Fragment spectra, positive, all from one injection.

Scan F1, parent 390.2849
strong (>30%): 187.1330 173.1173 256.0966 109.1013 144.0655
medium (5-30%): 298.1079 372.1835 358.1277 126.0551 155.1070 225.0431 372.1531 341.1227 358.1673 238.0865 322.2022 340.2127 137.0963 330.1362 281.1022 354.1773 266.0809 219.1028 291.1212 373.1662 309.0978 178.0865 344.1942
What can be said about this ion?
Ion formula probably C20H40NO6+. Estimated probability 0.51. Retention 950 s.
Annotated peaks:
109.1013: C8H13+
137.0963: C9H13O+
155.1070: C9H15O2+
173.1173: C9H17O3+
178.0865: C10H12NO2+
187.1330: C10H19O3+

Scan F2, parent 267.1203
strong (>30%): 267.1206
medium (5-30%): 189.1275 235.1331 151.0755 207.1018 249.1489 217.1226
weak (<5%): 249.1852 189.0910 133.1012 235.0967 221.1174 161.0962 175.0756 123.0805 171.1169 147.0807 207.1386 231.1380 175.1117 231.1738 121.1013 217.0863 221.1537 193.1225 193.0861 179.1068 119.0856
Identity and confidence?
Ion formula probably C12H20NaO5+. Retention 939 s.

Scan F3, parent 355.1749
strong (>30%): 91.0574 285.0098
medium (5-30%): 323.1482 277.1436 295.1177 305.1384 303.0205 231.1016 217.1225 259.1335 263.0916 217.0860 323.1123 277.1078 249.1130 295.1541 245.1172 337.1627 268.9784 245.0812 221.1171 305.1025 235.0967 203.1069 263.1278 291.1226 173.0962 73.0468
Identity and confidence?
Ion formula probably C18H27O7+. This ion alone may not settle the call. Estimated probability 0.75. Retention 948 s.
Annotated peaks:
173.0962: C12H13O+
203.1069: C13H15O2+
217.1225: C14H17O2+
221.1171: C13H17O3+
235.0967: C13H15O4+
245.1172: C15H17O3+
249.1130: C14H17O4+
259.1335: C16H19O3+ (loss of C2H8O4)
263.1278: C15H19O4+ (loss of C3H8O3)
277.1078: C15H17O5+ (loss of C3H10O2)
277.1436: C16H21O4+ (loss of C2H6O3)
291.1226: C16H19O5+ (loss of C2H8O2)
295.1177: C15H19O6+ (loss of C3H8O)
295.1541: C16H23O5+ (loss of C2H4O2)
305.1384: C17H21O5+ (loss of CH6O2)
323.1482: C17H23O6+ (loss of CH4O)

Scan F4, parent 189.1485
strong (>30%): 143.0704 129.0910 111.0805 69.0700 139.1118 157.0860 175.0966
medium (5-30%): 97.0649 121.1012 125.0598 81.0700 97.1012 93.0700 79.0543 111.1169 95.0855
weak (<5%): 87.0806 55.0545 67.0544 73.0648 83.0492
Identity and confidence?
Likely formula C10H20O3 ([M+H]+, ion C10H21O3+). Estimated probability 0.99. Retention 941 s.
Annotated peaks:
55.0545: C4H7+
69.0700: C5H9+
79.0543: C6H7+
81.0700: C6H9+
87.0806: C5H11O+
93.0700: C7H9+ (loss of C3H12O3)
95.0855: C7H11+ (loss of C3H10O3)
97.0649: C6H9O+ (loss of C4H12O2)
97.1012: C7H13+ (loss of C3H8O3)
111.0805: C7H11O+ (loss of C3H10O2)
111.1169: C8H15+ (loss of C2H6O3)
121.1012: C9H13+ (loss of CH8O3)
129.0910: C7H13O2+ (loss of C3H8O)
139.1118: C9H15O+ (loss of CH6O2)

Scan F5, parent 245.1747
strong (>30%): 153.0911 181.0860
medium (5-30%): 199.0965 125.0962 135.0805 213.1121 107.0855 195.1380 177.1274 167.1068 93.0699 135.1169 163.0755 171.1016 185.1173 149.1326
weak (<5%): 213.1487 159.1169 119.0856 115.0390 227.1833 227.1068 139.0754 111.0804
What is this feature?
Likely formula C13H24O4 ([M+H]+, ion C13H25O4+). Much of the strong signal is not assigned to this ion. Retention 943 s.

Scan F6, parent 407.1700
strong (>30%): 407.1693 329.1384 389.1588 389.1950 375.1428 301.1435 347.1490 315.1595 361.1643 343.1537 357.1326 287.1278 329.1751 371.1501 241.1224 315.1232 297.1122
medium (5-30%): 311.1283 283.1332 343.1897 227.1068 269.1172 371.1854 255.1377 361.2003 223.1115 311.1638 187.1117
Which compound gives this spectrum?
Likely formula C21H26O8 ([M+H]+, ion C21H27O8+). Estimated probability 0.86. Retention 949 s.
Annotated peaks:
187.1117: C13H15O+
223.1115: C16H15O+
227.1068: C15H15O2+
241.1224: C16H17O2+
255.1377: C17H19O2+
269.1172: C17H17O3+
283.1332: C18H19O3+
287.1278: C17H19O4+
297.1122: C18H17O4+
301.1435: C18H21O4+
311.1283: C19H19O4+ (loss of C2H8O4)
311.1638: C20H23O3+ (loss of CH4O5)
315.1232: C18H19O5+ (loss of C3H8O3)
315.1595: C19H23O4+ (loss of C2H4O4)
329.1384: C19H21O5+ (loss of C2H6O3)
329.1751: C20H25O4+ (loss of CH2O4)
343.1537: C20H23O5+ (loss of CH2O2 + H2O)
347.1490: C19H23O6+ (loss of C2H4O2)
357.1326: C20H21O6+ (loss of CH6O2)
361.1643: C20H25O6+ (loss of CH2O2)
371.1501: C21H23O6+ (loss of 2 H2O)
389.1588: C21H25O7+ (loss of H2O)
407.1693: precursor

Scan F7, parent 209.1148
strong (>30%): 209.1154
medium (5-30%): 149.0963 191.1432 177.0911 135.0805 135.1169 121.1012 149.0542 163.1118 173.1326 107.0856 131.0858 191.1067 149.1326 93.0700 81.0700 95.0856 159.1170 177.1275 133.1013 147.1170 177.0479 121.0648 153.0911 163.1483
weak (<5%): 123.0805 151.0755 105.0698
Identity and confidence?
Likely formula C10H18O3 ([M+Na]+, ion C10H18NaO3+). Estimated probability 0.76. Retention 948 s.
Annotated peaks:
81.0700: C6H9+
93.0700: C7H9+
95.0856: C7H11+
105.0698: C8H9+
107.0856: C8H11+
121.0648: C8H9O+ (loss of C2H9NaO2)
121.1012: C9H13+ (loss of CH5NaO3)
123.0805: C8H11O+ (loss of C2H7NaO2)
131.0858: C10H11+ (loss of H7NaO3)
133.1013: C10H13+ (loss of H5NaO3)
135.0805: C9H11O+ (loss of CH7NaO2)
135.1169: C10H15+ (loss of H3NaO3)
149.0963: C10H13O+ (loss of H5NaO2)
153.0911: C9H13O2+ (loss of CH5NaO)
209.1154: precursor

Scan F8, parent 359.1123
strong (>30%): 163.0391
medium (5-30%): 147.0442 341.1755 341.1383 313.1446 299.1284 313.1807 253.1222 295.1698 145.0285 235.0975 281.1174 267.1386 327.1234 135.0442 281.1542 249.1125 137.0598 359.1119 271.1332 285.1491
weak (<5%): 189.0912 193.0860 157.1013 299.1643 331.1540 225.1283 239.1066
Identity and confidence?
Ion formula probably C19H19O7+. Estimated probability 0.72. Retention 946 s.
Annotated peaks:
135.0442: C8H7O2+
137.0598: C8H9O2+
145.0285: C9H5O2+
147.0442: C9H7O2+
157.1013: C12H13+
163.0391: C9H7O3+
189.0912: C12H13O2+
193.0860: C11H13O3+
225.1283: C16H17O+
235.0975: C13H15O4+
239.1066: C16H15O2+
253.1222: C17H17O2+
271.1332: C17H19O3+ (loss of C2O4)
281.1174: C18H17O3+ (loss of CH2O4)
359.1119: precursor

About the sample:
Source given for the study: environmental samples
Study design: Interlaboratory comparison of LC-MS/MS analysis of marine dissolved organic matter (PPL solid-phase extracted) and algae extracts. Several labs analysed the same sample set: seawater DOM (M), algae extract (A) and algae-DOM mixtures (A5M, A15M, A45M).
Sample metadata: material: algae extract 5% in marine DOM; method: laboratory 24; extract: PPL solid-phase extraction
Study: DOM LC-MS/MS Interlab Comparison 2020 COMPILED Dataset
